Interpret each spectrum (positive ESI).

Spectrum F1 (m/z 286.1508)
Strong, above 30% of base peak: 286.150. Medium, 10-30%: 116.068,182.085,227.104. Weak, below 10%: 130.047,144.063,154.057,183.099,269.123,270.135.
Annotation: Tentative composition C11H20N5O4+. This ion alone may not settle the call. Observed at 19 s.
Assigned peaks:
- 286.150 = C11H20N5O4+ (precursor)
- 269.123 = C11H17N4O4+ loss of NH3
- 227.104 = C10H15N2O4+ loss of CH5N3

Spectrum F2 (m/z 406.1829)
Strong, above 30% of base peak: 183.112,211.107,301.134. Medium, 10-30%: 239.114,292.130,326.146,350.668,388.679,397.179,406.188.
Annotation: Formula candidates: C16H28N3O9+, score 0.17. Observed at 116 s.

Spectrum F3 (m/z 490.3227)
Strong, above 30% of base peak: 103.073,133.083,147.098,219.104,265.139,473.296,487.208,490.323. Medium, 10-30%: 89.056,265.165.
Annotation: Tentative composition C21H48NO11+. This ion alone may not settle the call. Much of the strong signal is not assigned to this ion. Observed at 160 s.

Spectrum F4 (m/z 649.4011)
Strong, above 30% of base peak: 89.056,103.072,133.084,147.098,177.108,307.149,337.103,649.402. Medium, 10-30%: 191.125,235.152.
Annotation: C29H61O15+; most likely C29H60O15 as [M+H]+. No structure assigned. Observed at 170 s.

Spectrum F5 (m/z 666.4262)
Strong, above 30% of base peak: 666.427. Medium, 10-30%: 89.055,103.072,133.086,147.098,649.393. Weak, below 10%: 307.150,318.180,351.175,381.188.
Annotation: Tentative composition C29H64NO15+. This ion alone may not settle the call. Observed at 170 s.

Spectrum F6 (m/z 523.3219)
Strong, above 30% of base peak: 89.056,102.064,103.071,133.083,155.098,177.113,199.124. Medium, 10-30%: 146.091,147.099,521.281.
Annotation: Small ions: 102.064 C3H8N3O+. Observed at 184 s.

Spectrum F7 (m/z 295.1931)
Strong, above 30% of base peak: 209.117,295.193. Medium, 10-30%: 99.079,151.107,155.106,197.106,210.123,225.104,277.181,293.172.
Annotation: Tentative composition C17H27O4+. This scan alone may not settle the call. Observed at 195 s.
Assigned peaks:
- 277.181 = C17H25O3+ loss of H2O
- 209.117 = C12H17O3+ loss of C5H10O
- 155.106 = C9H15O2+ loss of C8H12O2
- 99.079 = C6H11O+ loss of C11H16O3

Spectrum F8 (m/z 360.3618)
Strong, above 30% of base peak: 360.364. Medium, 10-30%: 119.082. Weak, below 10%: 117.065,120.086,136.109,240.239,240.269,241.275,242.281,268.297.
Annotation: Tentative composition C25H46N+. This scan alone may not settle the call. Observed at 370 s.

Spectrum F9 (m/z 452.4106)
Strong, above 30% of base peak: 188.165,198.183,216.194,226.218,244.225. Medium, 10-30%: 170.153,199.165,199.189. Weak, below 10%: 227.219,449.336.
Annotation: Tentative composition C28H54NO3+. Observed at 374 s.
Assigned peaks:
- 244.225 = C14H30NO2+
- 226.218 = C14H28NO+
- 216.194 = C12H26NO2+
- 198.183 = C12H24NO+
- 188.165 = C10H22NO2+
- 170.153 = C10H20NO+

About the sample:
Species: Homo sapiens
Acquired on: maXis
Clinical group: healthy
Material: skin
Study: DrugMetabolism
